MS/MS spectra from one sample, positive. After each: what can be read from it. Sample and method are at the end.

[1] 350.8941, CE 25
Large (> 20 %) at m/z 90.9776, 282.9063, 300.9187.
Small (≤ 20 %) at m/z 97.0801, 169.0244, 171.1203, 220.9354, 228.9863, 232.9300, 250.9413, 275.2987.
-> Reads as inorganic or metal-containing ion. Retention 1358 s.

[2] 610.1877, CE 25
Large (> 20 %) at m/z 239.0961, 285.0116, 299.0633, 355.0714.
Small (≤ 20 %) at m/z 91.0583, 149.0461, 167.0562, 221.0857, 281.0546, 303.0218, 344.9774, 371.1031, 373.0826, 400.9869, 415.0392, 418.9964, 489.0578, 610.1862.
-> Reads as siloxane background ion. Retention 1362 s.

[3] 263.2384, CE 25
Large (> 20 %) at m/z 81.0708 [C6H9+], 95.0865 [C7H11+], 109.1018 [C8H13+], 245.2270, 263.2378 [C18H31O+ precursor].
Small (≤ 20 %) at m/z 83.0863 [C6H11+], 93.0708 [C7H9+], 97.1020 [C7H13+], 107.0864 [C8H11+], 119.0860 [C9H11+], 121.1020 [C9H13+], 123.1171 [C9H15+], 133.1017 [C10H13+], 135.1176 [C10H15+], 147.1174 [C11H15+], 149.1335 [C11H17+], 151.1127 [C10H15O+], 151.1488 [C11H19+], 161.1329 [C12H17+], 163.1490 [C12H19+], 164.9215, 165.1647 [C12H21+], 175.1482, 179.1804 [C13H23+], 183.0039, 189.1642, 217.1583, 217.1952, 245.1541, 245.1950.
-> Composition C18H31O+; not identified further. Likely class: Fatty Acyls. Retention 1360 s.

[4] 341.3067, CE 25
Large (> 20 %) at m/z 80.9486, 81.0706 [C6H9+], 83.0863 [C6H11+], 95.0863 [C7H11+], 97.1020 [C7H13+], 109.1019 [C8H13+], 111.1175 [C8H15+], 245.2264, 253.2541 [C17H33O+], 263.2381, 299.2584, 341.3078 [C21H41O3+ precursor].
Small (≤ 20 %) at m/z 85.1021 [C6H13+], 88.8834, 90.9775, 110.9271, 121.1019 [C9H13+], 123.1179 [C9H15+], 137.1330 [C10H17+], 141.1286 [C9H17O+], 155.1438 [C10H19O+], 175.1476, 191.0244, 213.8085, 222.1057, 229.2377, 267.1967, 281.2481.
-> Likely formula C21H40O3 ([M+H]+, ion C21H41O3+). Retention 1358 s.

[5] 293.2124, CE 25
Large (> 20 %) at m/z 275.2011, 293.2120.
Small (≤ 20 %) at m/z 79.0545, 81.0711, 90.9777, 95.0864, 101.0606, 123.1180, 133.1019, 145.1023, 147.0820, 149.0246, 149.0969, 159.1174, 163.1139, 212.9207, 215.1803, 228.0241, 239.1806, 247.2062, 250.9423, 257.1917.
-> Composition C18H29O3+; not identified further. Retention 1361 s.

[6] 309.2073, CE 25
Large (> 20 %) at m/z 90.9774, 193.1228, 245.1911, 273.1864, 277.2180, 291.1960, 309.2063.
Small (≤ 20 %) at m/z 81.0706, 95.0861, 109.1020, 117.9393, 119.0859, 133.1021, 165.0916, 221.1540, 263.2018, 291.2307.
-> Composition C18H29O4+; not identified further. Retention 1357 s.

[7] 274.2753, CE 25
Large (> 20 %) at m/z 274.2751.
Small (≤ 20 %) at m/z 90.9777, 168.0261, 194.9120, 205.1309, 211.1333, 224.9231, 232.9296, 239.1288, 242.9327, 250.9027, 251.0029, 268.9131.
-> Best ion formula, uncertain: C16H36NO2+. The spectrum may be mixed. Retention 1358 s.

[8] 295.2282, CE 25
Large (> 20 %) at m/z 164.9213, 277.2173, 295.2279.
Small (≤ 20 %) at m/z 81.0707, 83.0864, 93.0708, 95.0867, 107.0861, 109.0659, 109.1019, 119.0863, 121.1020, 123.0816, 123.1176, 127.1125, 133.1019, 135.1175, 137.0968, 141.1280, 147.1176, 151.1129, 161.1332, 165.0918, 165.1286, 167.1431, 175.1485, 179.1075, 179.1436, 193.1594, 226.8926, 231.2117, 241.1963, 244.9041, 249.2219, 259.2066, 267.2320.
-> Composition C18H31O3+; not identified further. Retention 1358 s.

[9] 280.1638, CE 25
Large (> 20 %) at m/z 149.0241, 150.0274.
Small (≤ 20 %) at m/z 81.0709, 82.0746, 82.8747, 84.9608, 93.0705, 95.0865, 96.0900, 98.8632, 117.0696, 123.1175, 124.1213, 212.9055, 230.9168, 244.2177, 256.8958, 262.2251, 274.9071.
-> Composition C16H23O4+; not identified further. The selected precursor is its M+1 isotope peak. The spectrum may be mixed. Retention 1358 s.

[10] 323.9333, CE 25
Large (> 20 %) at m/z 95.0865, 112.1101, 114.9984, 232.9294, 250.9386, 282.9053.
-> Reads as inorganic or metal-containing ion. This scan alone may not settle the call. Retention 1358 s.

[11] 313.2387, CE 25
Large (> 20 %) at m/z 81.0708 [C6H9+], 83.0865 [C6H11+], 85.1021 [C6H13+], 90.9778, 95.0865 [C7H11+], 97.1021 [C7H13+], 109.1021 [C8H13+], 111.1179 [C8H15+], 121.1021 [C9H13+], 123.1177 [C9H15+], 135.1179 [C10H15+], 164.9214, 165.1285 [C11H17O+], 182.9039, 217.1965 [C16H25+], 231.2124 [C17H27+], 235.2058, 249.2233 [C17H29O+], 266.9128, 271.2276, 277.2172, 295.2285 [C18H31O3+].
Small (≤ 20 %) at m/z 107.0861 [C8H11+], 119.0857 [C9H11+], 125.0968 [C8H13O+], 125.1340 [C9H17+], 127.1127 [C8H15O+], 133.1024 [C10H13+], 137.1331 [C10H17+], 139.1127 [C9H15O+], 151.1492 [C11H19+], 161.1339 [C12H17+], 179.1444 [C12H19O+], 248.9011, 253.2181 [C16H29O2+], 271.1966.
-> Composition C18H33O4+; not identified further. The spectrum may be mixed. Retention 1361 s.

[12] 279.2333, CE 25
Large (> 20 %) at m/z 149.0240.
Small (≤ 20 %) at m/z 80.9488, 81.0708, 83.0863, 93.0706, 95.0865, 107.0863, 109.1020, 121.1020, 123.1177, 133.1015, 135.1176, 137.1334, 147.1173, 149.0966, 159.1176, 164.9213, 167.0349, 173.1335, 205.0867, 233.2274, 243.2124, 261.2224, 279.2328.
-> Composition C18H31O2+; not identified further. Much of the strong signal is not assigned to this ion. The spectrum may be mixed. Retention 1360 s.

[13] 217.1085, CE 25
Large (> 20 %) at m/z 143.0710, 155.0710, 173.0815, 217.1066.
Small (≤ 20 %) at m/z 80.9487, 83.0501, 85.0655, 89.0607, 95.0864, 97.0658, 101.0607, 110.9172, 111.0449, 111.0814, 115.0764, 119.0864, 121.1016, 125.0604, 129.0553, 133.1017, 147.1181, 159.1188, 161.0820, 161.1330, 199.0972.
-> Fragments with one fitting formula: 159.1188 C12H15+, 147.1181 C11H15+, 129.0553 C6H9O3+, 125.0604 C7H9O2+, 115.0764 C6H11O2+, 111.0814 C7H11O+, 111.0449 C6H7O2+, 101.0607 C5H9O2+, 97.0658 C6H9O+, 95.0864 C7H11+, 89.0607 C4H9O2+, 85.0655 C5H9O+, 83.0501 C5H7O+. Retention 1361 s.

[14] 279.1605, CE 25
Large (> 20 %) at m/z 149.0241 [C8H5O3+].
Small (≤ 20 %) at m/z 80.9488, 81.0708 [C6H9+], 83.0862, 93.0707, 95.0865 [C7H11+], 99.0814, 107.0863, 109.1020 [C8H13+], 121.1021, 123.1175, 135.1177, 137.1333, 141.1278, 147.1175, 153.1288, 164.9210, 167.0338, 173.1337, 205.0869, 233.2273, 243.2121, 261.2208.
-> Likely formula C16H22O4 ([M+H]+, ion C16H23O4+). Retention 1357 s.
Candidates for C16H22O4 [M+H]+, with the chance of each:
  Dibutyl phthalate, CCCCOC(=O)c1ccccc1C(=O)OCCCC: 30%
  Diisobutyl phthalate, CC(C)COC(=O)c1ccccc1C(=O)OCC(C)C: 7%
  MEHP, CCCCC(CC)COC(=O)c1ccccc1C(=O)O: 5%
  other: 58%

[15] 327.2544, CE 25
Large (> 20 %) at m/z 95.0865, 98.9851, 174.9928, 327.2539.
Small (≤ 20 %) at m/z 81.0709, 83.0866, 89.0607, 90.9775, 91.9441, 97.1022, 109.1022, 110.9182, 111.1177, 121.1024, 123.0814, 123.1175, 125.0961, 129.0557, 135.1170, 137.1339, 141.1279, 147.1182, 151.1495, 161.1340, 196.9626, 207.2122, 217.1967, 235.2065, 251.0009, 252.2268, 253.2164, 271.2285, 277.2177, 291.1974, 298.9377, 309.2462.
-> Composition C19H35O4+; not identified further. This scan alone may not settle the call. Retention 1361 s.

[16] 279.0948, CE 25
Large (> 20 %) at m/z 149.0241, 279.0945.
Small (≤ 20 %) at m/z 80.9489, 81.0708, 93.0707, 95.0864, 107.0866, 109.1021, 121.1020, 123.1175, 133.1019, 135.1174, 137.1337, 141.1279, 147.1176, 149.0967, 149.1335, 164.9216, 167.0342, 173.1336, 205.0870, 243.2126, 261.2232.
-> Best ion formula, uncertain: C18H16OP+. This spectrum alone may not be enough to confirm it. Much of the strong signal is not assigned to this ion. The spectrum may be mixed. Retention 1357 s.

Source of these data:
Source: Mus musculus
MS platform: Thermo Q Exactive Plus Orbitrap
Time: 16 weeks
Genotype: LBP overexpression knock-in (LBP KI/KI)
Material: liver
Method: positive mode, reversed phase C18
Treatment: normal diet
Sample: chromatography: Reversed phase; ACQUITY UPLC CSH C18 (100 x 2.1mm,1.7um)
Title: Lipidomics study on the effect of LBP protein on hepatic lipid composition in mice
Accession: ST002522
